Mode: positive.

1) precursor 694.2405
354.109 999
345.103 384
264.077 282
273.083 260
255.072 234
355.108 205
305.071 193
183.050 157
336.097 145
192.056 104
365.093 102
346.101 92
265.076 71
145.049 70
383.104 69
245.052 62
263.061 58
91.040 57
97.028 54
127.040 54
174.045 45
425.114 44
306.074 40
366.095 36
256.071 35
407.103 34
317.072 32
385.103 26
Ranked ion formulas (unconfirmed): C32H40NO16+ 0.12. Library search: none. RT 18 s.

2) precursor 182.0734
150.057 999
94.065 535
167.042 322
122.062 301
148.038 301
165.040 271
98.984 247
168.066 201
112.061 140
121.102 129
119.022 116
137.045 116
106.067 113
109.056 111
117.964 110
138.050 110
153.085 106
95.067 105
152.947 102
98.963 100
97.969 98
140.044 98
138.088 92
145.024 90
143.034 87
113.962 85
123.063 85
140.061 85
Fragments with one fitting formula: 121.102 C9H13+. Formula: undetermined. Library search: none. RT 34 s.

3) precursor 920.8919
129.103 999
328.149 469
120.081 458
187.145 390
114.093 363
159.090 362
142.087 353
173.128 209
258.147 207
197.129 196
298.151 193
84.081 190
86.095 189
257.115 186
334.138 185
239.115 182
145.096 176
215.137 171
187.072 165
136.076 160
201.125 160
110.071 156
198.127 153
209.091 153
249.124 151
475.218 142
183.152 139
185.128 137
Fragments with one fitting formula: 120.081 C8H10N+, 114.093 C6H12NO+, 86.095 C5H12N+, 84.081 C5H10N+. Commonly read as 120.081 (phenylalanine immonium), 86.095 (leucine or isoleucine immonium), 84.081 (lysine or pipecolate immonium), though other structures fit. Formula: undetermined. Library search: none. RT 280 s.

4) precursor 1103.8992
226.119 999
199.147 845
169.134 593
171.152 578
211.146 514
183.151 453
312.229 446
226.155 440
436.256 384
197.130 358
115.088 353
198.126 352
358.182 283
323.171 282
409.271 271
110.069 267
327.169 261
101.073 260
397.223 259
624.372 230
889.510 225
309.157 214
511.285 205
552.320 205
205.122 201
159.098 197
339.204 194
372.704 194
Fragments with one fitting formula: 115.088 C5H11N2O+, 101.073 C4H9N2O+. Formula: undetermined. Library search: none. RT 288 s.

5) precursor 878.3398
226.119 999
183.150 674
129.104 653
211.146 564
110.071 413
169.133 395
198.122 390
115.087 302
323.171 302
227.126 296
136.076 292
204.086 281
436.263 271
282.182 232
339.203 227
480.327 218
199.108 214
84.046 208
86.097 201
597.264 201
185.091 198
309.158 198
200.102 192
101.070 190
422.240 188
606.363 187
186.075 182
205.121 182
Fragments with one fitting formula: 115.087 C5H11N2O+, 101.070 C4H9N2O+, 86.097 C5H12N+, 84.046 C4H6NO+. Commonly read as 86.097 (leucine or isoleucine immonium), 84.046 (glutamate or glutamine fragment), though other structures fit. Formula: undetermined. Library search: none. RT 297 s.

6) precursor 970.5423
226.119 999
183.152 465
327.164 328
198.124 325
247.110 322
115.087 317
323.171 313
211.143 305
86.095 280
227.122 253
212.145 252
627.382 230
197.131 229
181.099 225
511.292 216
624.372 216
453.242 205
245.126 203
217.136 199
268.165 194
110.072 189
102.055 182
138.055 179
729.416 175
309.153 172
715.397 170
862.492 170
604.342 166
Fragments with one fitting formula: 115.087 C5H11N2O+, 102.055 C4H8NO2+, 86.095 C5H12N+. Commonly read as 86.095 (leucine or isoleucine immonium), though other structures fit. Formula: undetermined. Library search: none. RT 304 s.

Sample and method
Species: Homo sapiens
Instrument: maXis
Method: RPLC positive mode, maXis impact HD
Material: breast milk
Title: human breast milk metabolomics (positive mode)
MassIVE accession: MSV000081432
